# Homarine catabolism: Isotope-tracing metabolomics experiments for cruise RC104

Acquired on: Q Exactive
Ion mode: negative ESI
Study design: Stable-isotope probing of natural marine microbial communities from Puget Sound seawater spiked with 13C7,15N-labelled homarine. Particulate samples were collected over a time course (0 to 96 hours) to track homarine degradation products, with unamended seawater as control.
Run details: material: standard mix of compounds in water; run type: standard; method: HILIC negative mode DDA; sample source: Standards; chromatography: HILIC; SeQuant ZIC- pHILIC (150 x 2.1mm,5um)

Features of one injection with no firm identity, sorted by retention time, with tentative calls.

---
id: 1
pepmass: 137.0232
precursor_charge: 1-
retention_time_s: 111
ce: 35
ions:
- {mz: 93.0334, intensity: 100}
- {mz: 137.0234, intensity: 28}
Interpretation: Ion formula probably C7H5O3-. (p = 0.52).
Fragment ions: 93.0334 C6H5O- | 137.0234 C7H5O3- (precursor)
Possible structures for C7H6O3 [M-H]- (probability): Salicylic acid, O=C(O)c1ccccc1O: 34% | not listed: 66%

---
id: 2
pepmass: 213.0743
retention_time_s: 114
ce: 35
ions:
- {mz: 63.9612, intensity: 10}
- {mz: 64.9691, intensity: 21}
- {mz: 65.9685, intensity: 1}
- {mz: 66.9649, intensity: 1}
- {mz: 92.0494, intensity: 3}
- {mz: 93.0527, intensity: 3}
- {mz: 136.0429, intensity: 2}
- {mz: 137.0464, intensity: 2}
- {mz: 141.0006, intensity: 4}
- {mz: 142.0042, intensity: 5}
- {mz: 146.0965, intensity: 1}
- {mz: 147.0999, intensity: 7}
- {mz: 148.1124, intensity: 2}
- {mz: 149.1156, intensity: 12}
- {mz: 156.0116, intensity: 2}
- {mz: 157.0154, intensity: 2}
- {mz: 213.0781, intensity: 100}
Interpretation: Unknown. The spectrum may be mixed.

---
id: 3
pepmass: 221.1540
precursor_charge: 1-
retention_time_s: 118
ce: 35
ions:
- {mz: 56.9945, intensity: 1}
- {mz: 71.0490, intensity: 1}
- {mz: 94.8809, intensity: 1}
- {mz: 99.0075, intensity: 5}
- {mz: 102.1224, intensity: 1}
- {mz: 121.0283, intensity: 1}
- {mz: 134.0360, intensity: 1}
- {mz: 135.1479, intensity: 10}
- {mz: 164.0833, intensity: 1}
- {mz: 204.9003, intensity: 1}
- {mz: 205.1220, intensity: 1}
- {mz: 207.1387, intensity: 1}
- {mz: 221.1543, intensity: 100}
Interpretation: Ion formula probably C14H21O2-. A better scan would help confirm this.
